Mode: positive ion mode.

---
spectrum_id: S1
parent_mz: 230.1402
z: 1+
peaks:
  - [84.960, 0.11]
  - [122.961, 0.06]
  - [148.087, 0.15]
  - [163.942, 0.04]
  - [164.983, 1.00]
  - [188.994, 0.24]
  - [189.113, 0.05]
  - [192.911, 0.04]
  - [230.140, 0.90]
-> Ion formula C12H16N5+; adduct and structure open. This scan alone may not settle the call. Much of the strong signal is not assigned to this ion. RT = 10.3 min

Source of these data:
Acquired on: Q Exactive
Run type: blank
Dataset: ONR RatStudy
Accession: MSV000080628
